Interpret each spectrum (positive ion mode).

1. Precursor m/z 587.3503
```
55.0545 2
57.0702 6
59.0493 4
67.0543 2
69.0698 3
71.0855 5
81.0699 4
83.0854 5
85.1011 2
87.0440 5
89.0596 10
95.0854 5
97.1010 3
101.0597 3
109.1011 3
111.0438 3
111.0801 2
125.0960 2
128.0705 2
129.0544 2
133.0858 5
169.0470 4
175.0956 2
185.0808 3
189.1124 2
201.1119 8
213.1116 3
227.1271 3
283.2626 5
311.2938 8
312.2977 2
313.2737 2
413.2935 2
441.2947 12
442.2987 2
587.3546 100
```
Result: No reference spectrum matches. Formula: undetermined. Fragments with one fitting formula: 133.0858 C6H13O3+, 129.0544 C6H9O3+, 128.0705 C6H10NO2+, 125.0960 C8H13O+, 111.0801 C7H11O+, 111.0438 C6H7O2+, 109.1011 C8H13+, 101.0597 C5H9O2+, 97.1010 C7H13+, 95.0854 C7H11+, 89.0596 C4H9O2+, 87.0440 C4H7O2+, 85.1011 C6H13+, 83.0854 C6H11+, 81.0699 C6H9+, 71.0855 C5H11+, 69.0698 C5H9+, 67.0543 C5H7+, 59.0493 C3H7O+, 57.0702 C4H9+, 55.0545 C4H7+. Often a marker: 133.0858 (polyethylene glycol unit), 89.0596 (polyethylene glycol unit); isomers are possible. tR 467 s.

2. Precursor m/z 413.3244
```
55.0545 3 <C4H7+>
57.0337 2 <C3H5O+>
57.0702 12 <C4H9+>
67.0543 6 <C5H7+>
69.0699 7 <C5H9+>
71.0491 2 <C4H7O+>
71.0856 10 <C5H11+>
81.0699 11 <C6H9+>
83.0855 8 <C6H11+>
85.0647 2 <C5H9O+>
85.1011 6 <C6H13+>
87.0440 5 <C4H7O2+>
95.0855 14 <C7H11+>
97.0647 2 <C6H9O+>
97.1012 7 <C7H13+>
99.0802 1 <C6H11O+>
101.0233 6 <C4H5O3+>
101.0597 3 <C5H9O2+>
109.1011 9 <C8H13+>
111.0439 3 <C6H7O2+>
111.1169 3 <C8H15+>
115.0388 4 <C5H7O3+>
115.0753 3 <C6H11O2+>
121.1011 3 <C9H13+>
123.1167 5 <C9H15+>
127.1116 2 <C8H15O+>
129.0546 3 <C6H9O3+>
135.1167 2 <C10H15+>
137.1323 3 <C10H17+>
151.1478 1 <C11H19+>
175.0601 2 <C7H11O5+>
267.2682 4 <C18H35O+>
281.2843 2 <C19H37O+>
295.2993 6 <C20H39O+>
313.2733 5 <C19H37O3+>
413.3250 100 <C24H45O5+ precursor>
```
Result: Tentative composition C24H45O5+. Another ion of the same compound would help confirm this. tR 495 s.

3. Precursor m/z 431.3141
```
57.0701 15 <C4H9+>
67.0543 4 <C5H7+>
69.0700 8 <C5H9+>
71.0855 15 <C5H11+>
73.0284 5 <C3H5O2+>
81.0698 22 <C6H9+>
83.0855 8 <C6H11+>
85.1011 8 <C6H13+>
87.0440 4 <C4H7O2+>
89.0596 28
93.0699 5 <C7H9+>
95.0854 13 <C7H11+>
97.1012 5 <C7H13+>
107.0854 5 <C8H11+>
109.1011 7 <C8H13+>
111.1171 3 <C8H15+>
121.1011 9 <C9H13+>
123.1164 3 <C9H15+>
130.0861 3
133.0859 12
135.1167 18 <C10H15+>
137.1323 3 <C10H17+>
149.0232 7 <C8H5O3+>
149.1324 6 <C11H17+>
163.1479 12 <C12H19+>
165.1634 3 <C12H21+>
177.1126 3
177.1631 3 <C13H21+>
191.1787 5 <C14H23+>
247.2417 52 <C18H31+>
248.2451 6
311.2953 3 <C20H39O2+>
357.3156 8 <C25H41O+>
385.3098 33 <C26H41O2+>
386.3130 6
431.3127 100 <C27H43O4+ precursor>
```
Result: Tentative composition C27H43O4+. tR 512 s.

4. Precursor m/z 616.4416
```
57.0701 41 <C4H9+>
59.0494 36 <C3H7O+>
67.0543 23 <C5H7+>
69.0699 15 <C5H9+>
71.0856 38 <C5H11+>
81.0698 32 <C6H9+>
83.0854 34 <C6H11+>
85.1011 23 <C6H13+>
87.0441 15 <C4H7O2+>
89.0595 23
95.0855 78 <C7H11+>
97.1011 21 <C7H13+>
99.0441 16 <C5H7O2+>
101.0596 20 <C5H9O2+>
109.1012 21 <C8H13+>
111.0440 22 <C6H7O2+>
111.0802 15 <C7H11O+>
129.0544 18 <C6H9O3+>
159.1017 16 <C8H15O3+>
175.0963 17 <C8H15O4+>
185.0807 61 <C9H13O4+>
189.1122 16 <C9H17O4+>
199.0963 18 <C10H15O4+>
213.1119 76 <C11H17O4+>
215.1279 14 <C11H19O4+>
227.1274 24 <C12H19O4+>
313.2735 34 <C19H37O3+>
325.1647 14 <C17H25O6+>
343.1748 62 <C17H27O7+>
441.3200 30 <C25H45O6+>
453.3570 100 <C27H49O5+>
454.3606 16
469.3504 25 <C27H49O6+>
483.3678 17 <C28H51O6+>
581.4017 23
616.4493 33
```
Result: Tentative composition C33H62NO9+. tR 537 s.

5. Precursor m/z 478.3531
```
55.0545 3 <C4H7+>
57.0337 9 <C3H5O+>
57.0701 16 <C4H9+>
59.0493 12 <C3H7O+>
67.0543 4 <C5H7+>
69.0699 6 <C5H9+>
71.0490 1
71.0855 17 <C5H11+>
81.0698 10 <C6H9+>
83.0856 6 <C6H11+>
85.0646 3 <C5H9O+>
85.1011 13 <C6H13+>
87.0442 5 <C4H7O2+>
89.0596 10
95.0854 18 <C7H11+>
97.1010 7 <C7H13+>
107.0853 2
109.1013 5 <C8H13+>
111.1165 2
123.1169 3 <C9H15+>
135.1167 2
137.1323 13 <C10H17+>
149.0232 27 <C8H5O3+>
155.1428 69 <C10H19O+>
156.1461 3
269.2468 1
283.2629 3 <C18H35O2+>
311.2941 5 <C20H39O2+>
397.3288 6
398.3331 5
478.3524 100 <C28H48NO5+ precursor>
```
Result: Tentative composition C28H48NO5+. A better scan would help confirm this. tR 540 s.

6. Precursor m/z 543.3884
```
55.0545 16 <C4H7+>
57.0337 18 <C3H5O+>
57.0701 29 <C4H9+>
59.0494 86 <C3H7O+>
67.0543 20 <C5H7+>
69.0699 19 <C5H9+>
71.0856 29 <C5H11+>
81.0310 10
81.0698 39 <C6H9+>
83.0855 36 <C6H11+>
85.1011 15 <C6H13+>
87.0440 21 <C4H7O2+>
89.0596 32
93.0698 11 <C7H9+>
95.0854 40 <C7H11+>
97.1011 47 <C7H13+>
101.0596 15 <C5H9O2+>
107.0855 17 <C8H11+>
109.1011 31 <C8H13+>
117.0909 27 <C6H13O2+>
121.1009 12 <C9H13+>
123.1166 15 <C9H15+>
125.0960 46 <C8H13O+>
133.0859 15
133.1011 9 <C10H13+>
189.1121 46 <C9H17O4+>
227.1275 100 <C12H19O4+>
245.1381 45 <C12H21O5+>
245.2262 18 <C18H29+>
263.2366 22 <C18H31O+>
313.2734 12 <C19H37O3+>
337.2733 15 <C21H37O3+>
355.2843 14 <C21H39O4+>
507.3676 16 <C30H51O6+>
525.3788 33 <C30H53O7+>
526.3790 12
```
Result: Tentative composition C30H55O8+. tR 469 s.

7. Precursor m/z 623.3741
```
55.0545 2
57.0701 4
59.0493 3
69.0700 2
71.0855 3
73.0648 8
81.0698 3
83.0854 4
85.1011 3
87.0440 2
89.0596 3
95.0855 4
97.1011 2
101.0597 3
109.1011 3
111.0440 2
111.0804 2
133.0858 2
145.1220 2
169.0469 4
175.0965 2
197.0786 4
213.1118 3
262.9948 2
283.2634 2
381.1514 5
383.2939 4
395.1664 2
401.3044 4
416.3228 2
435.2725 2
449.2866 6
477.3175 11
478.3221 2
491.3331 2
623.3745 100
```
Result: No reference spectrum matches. Ranked ion formulas (unconfirmed): C29H55N2O12+, score 0.45. Losses from the precursor: C5H8O4 to 491.3331, C6H10O4 to 477.3175. Fragments with one fitting formula: 145.1220 C8H17O2+, 133.0858 C6H13O3+, 111.0804 C7H11O+, 111.0440 C6H7O2+, 109.1011 C8H13+, 101.0597 C5H9O2+, 97.1011 C7H13+, 95.0855 C7H11+, 89.0596 C4H9O2+, 87.0440 C4H7O2+, 85.1011 C6H13+, 83.0854 C6H11+, 81.0698 C6H9+, 73.0648 C4H9O+, 71.0855 C5H11+, 69.0700 C5H9+, 59.0493 C3H7O+, 57.0701 C4H9+, 55.0545 C4H7+. Often a marker: 133.0858 (polyethylene glycol unit), 89.0596 (polyethylene glycol unit); isomers are possible. tR 491 s.

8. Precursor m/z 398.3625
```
55.0545 15 <C4H7+>
57.0701 38 <C4H9+>
59.0494 4
67.0543 3
69.0699 4 <C5H9+>
71.0855 8 <C5H11+>
81.0698 5 <C6H9+>
82.0651 5 <C5H8N+>
83.0491 5 <C5H7O+>
83.0855 16 <C6H11+>
85.1011 6 <C6H13+>
95.0855 8 <C7H11+>
97.1011 5 <C7H13+>
98.9841 6
100.0756 45 <C5H10NO+>
101.0597 24 <C5H9O2+>
101.0960 16 <C6H13O+>
109.1012 4 <C8H13+>
111.0439 46 <C6H7O2+>
111.1167 3
115.9639 2
123.1167 3
128.0705 100 <C6H10NO2+>
128.1069 4
129.0545 22 <C6H9O3+>
129.0740 4
142.1225 3
143.0103 6
147.0650 17
156.1017 6 <C8H14NO2+>
199.0729 39
299.1614 18
```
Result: Likely formula C24H47NO3 ([M+H]+, ion C24H48NO3+). tR 558 s.
Possible structures for C24H47NO3 [M+H]+ (probability): 6-(octadecylamino)-6-oxohexanoic acid, CCCCCCCCCCCCCCCCCCNC(=O)CCCCC(=O)O 16% | octadecyl 6-amino-6-oxohexanoate, CCCCCCCCCCCCCCCCCCOC(=O)CCCCC(N)=O 10% | other 74%

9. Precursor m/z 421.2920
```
57.0701 8 <C4H9+>
59.0493 2 <C3H7O+>
67.0543 1 <C5H7+>
69.0699 2 <C5H9+>
71.0855 10 <C5H11+>
81.0699 3 <C6H9+>
83.0855 2 <C6H11+>
85.1011 6 <C6H13+>
87.0441 2 <C4H7O2+>
89.0596 14
95.0854 4 <C7H11+>
97.1011 2 <C7H13+>
107.0702 3 <C4H11O3+>
107.0852 1 <C8H11+>
109.1011 2 <C8H13+>
111.0439 1 <C6H7O2+>
113.0960 3 <C7H13O+>
121.1010 1 <C9H13+>
123.1168 1 <C9H15+>
129.0541 1 <C6H9O3+>
130.0864 1
133.0858 7
135.1167 1 <C10H15+>
143.0702 2 <C7H11O3+>
146.9817 5
149.0230 1
155.0701 1 <C8H11O3+>
173.0807 4 <C8H13O4+>
217.1070 2 <C10H17O5+>
221.0548 1
239.1488 2
255.2317 7 <C16H31O2+>
321.1431 5
385.3111 2
403.3221 3
421.2907 100 <C23H42NaO5+ precursor>
```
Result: Tentative composition C23H42NaO5+. tR 468 s.

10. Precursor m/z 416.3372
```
55.0545 32 <C4H7+>
57.0701 43 <C4H9+>
67.0543 27 <C5H7+>
69.0699 54 <C5H9+>
71.0855 35 <C5H11+>
81.0698 80 <C6H9+>
83.0854 77 <C6H11+>
85.1011 20 <C6H13+>
87.0440 19 <C4H7O2+>
93.0698 17 <C7H9+>
95.0854 100 <C7H11+>
97.1011 55 <C7H13+>
101.0596 56 <C5H9O2+>
107.0854 20 <C8H11+>
109.1011 67 <C8H13+>
111.0439 38 <C6H7O2+>
111.0803 22 <C7H11O+>
111.1168 24 <C8H15+>
115.0388 17 <C5H7O3+>
119.0855 18 <C9H11+>
121.1010 25 <C9H13+>
123.1166 38 <C9H15+>
129.0545 34 <C6H9O3+>
129.0909 36 <C7H13O2+>
133.1010 21 <C10H13+>
135.1167 21 <C10H15+>
137.1324 21 <C10H17+>
147.0651 25 <C6H11O4+>
148.0598 16
151.1478 17 <C11H19+>
188.1280 26 <C9H18NO3+>
217.1947 29 <C16H25+>
235.2054 36
253.2523 69 <C17H33O+>
267.2679 32 <C18H35O+>
379.3216 21
```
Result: Tentative composition C23H46NO5+. Another ion of the same compound would help confirm this. tR 467 s.

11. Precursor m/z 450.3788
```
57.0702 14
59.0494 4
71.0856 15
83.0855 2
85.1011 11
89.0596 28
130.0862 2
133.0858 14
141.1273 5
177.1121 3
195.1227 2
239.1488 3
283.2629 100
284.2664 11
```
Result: Composition C24H52NO6+; not identified further. Some main peaks are unassigned, so the spectrum may be mixed. tR 506 s.

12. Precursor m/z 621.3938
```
55.0544 1 <C4H7+>
57.0338 2 <C3H5O+>
57.0702 4 <C4H9+>
59.0494 8 <C3H7O+>
67.0543 2 <C5H7+>
71.0855 4 <C5H11+>
81.0699 3 <C6H9+>
83.0854 3 <C6H11+>
85.1012 2 <C6H13+>
87.0440 3 <C4H7O2+>
89.0596 4
95.0855 6 <C7H11+>
97.1012 2 <C7H13+>
101.0597 18 <C5H9O2+>
102.0624 1
109.1009 2 <C8H13+>
115.0750 1 <C6H11O2+>
117.0908 2 <C6H13O2+>
123.1161 1 <C9H15+>
129.0909 2 <C7H13O2+>
133.0860 2
169.0471 2 <C6H10NaO4+>
181.0836 2 <C8H14NaO3+>
197.0777 1 <C8H14NaO4+>
215.1277 2 <C11H19O4+>
283.2628 3 <C18H35O2+>
347.1444 1
365.1564 5 <C17H26NaO7+>
433.2910 1 <C24H42NaO5+>
447.3074 2 <C25H44NaO5+>
453.3567 2 <C27H49O5+>
463.3016 5 <C25H44NaO6+>
475.3383 6 <C27H48NaO5+>
491.3334 3 <C27H48NaO6+>
505.3498 3 <C28H50NaO6+>
621.3962 100 <C33H58NaO9+ precursor>
```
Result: Tentative composition C33H58NaO9+. tR 536 s.

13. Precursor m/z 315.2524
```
55.0545 10 <C4H7+>
57.0701 23 <C4H9+>
62.0602 7
67.0543 3
69.0699 4 <C5H9+>
71.0855 16 <C5H11+>
81.0698 3
83.0491 10 <C5H7O+>
83.0854 5 <C6H11+>
85.1011 10 <C6H13+>
87.0440 5 <C4H7O2+>
91.0540 5 <C7H7+>
92.0573 2
95.0854 5 <C7H11+>
97.1011 5 <C7H13+>
101.0596 60 <C5H9O2+>
105.0334 14 <C7H5O+>
109.1010 3
111.0440 46 <C6H7O2+>
111.1165 3
115.0389 3
127.1118 3
129.0545 66 <C6H9O3+>
130.0578 2
147.0650 51 <C6H11O4+>
148.0683 2
149.0595 100
150.0628 7
297.2427 2
```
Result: Likely formula C18H34O4 ([M+H]+, ion C18H35O4+). Likely class: Fatty Acyls. tR 468 s.

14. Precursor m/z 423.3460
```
55.0546 27 <C4H7+>
57.0701 48 <C4H9+>
59.0494 20 <C3H7O+>
67.0543 64 <C5H7+>
69.0700 46 <C5H9+>
71.0855 40 <C5H11+>
81.0699 87 <C6H9+>
83.0490 17 <C5H7O+>
83.0855 45 <C6H11+>
85.0647 18 <C5H9O+>
85.1012 21 <C6H13+>
89.0596 27
93.0699 16 <C7H9+>
95.0855 100 <C7H11+>
97.0648 26 <C6H9O+>
97.1011 34 <C7H13+>
101.0597 70 <C5H9O2+>
107.0855 20 <C8H11+>
109.1011 60 <C8H13+>
111.0440 65 <C6H7O2+>
111.1169 17 <C8H15+>
121.1012 38 <C9H13+>
123.1168 32 <C9H15+>
127.1116 15 <C8H15O+>
129.0545 51 <C6H9O3+>
133.0861 13
135.1168 28 <C10H15+>
137.1324 19 <C10H17+>
147.0650 40 <C6H11O4+>
149.1325 17 <C11H17+>
155.1430 18 <C10H19O+>
177.1637 15 <C13H21+>
205.1952 16 <C15H25+>
295.2995 15 <C20H39O+>
387.3249 32 <C26H43O2+>
405.3350 37 <C26H45O3+>
```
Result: Tentative composition C26H47O4+. tR 523 s.

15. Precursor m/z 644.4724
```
55.0545 13 <C4H7+>
57.0701 28 <C4H9+>
59.0494 31 <C3H7O+>
67.0543 17 <C5H7+>
69.0699 13 <C5H9+>
71.0855 27 <C5H11+>
73.0647 9 <C4H9O+>
81.0698 53 <C6H9+>
83.0854 47 <C6H11+>
85.1011 19 <C6H13+>
87.0440 9 <C4H7O2+>
89.0596 11
95.0854 52 <C7H11+>
97.1011 35 <C7H13+>
101.0597 48 <C5H9O2+>
107.0853 9 <C8H11+>
109.1011 16 <C8H13+>
111.0803 20 <C7H11O+>
117.0909 8 <C6H13O2+>
125.0960 47 <C8H13O+>
157.0858 12 <C8H13O3+>
159.1016 9 <C8H15O3+>
175.0964 33 <C8H15O4+>
189.1120 45 <C9H17O4+>
213.1119 69 <C11H17O4+>
227.1275 100 <C12H19O4+>
239.2365 9 <C16H31O+>
313.2730 14 <C19H37O3+>
353.1951 28 <C19H29O6+>
371.2059 76 <C19H31O7+>
439.3413 26 <C26H47O5+>
453.3571 31 <C27H49O5+>
469.3514 22 <C27H49O6+>
483.3668 32 <C28H51O6+>
609.4344 32 <C35H61O8+>
644.4794 14 <C35H66NO9+ precursor>
```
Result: Tentative composition C35H66NO9+. tR 550 s.

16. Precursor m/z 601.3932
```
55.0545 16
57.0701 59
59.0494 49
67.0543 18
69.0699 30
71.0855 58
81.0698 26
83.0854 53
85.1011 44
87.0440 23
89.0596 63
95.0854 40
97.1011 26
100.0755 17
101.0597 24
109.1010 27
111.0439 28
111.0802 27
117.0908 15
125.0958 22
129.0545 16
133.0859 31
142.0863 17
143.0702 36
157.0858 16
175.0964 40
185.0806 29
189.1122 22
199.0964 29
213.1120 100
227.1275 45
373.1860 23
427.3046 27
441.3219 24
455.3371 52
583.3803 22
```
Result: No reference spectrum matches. Formula: undetermined. Losses from the precursor: C6H10O4 to 455.3371. Fragments with one fitting formula: 157.0858 C8H13O3+, 143.0702 C7H11O3+, 142.0863 C7H12NO2+, 133.0859 C6H13O3+, 129.0545 C6H9O3+, 125.0958 C8H13O+, 117.0908 C6H13O2+, 111.0802 C7H11O+, 111.0439 C6H7O2+, 109.1010 C8H13+, 101.0597 C5H9O2+, 100.0755 C5H10NO+, 97.1011 C7H13+, 95.0854 C7H11+, 89.0596 C4H9O2+, 87.0440 C4H7O2+, 85.1011 C6H13+, 83.0854 C6H11+, 81.0698 C6H9+, 71.0855 C5H11+, 69.0699 C5H9+, 67.0543 C5H7+, 59.0494 C3H7O+, 57.0701 C4H9+, 55.0545 C4H7+. Often a marker: 133.0859 (polyethylene glycol unit), 89.0596 (polyethylene glycol unit); isomers are possible. tR 488 s.

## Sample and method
Source given for the study: built environment
MS platform: Q Exactive
Preparation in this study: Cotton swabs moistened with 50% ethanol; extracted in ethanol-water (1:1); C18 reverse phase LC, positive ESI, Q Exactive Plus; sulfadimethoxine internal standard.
This injection: material: metal surface swab; method: C18 positive ESI Q Exactive Plus; surface location: stair_handrail; setting: office building; extract: 50% ethanol
Data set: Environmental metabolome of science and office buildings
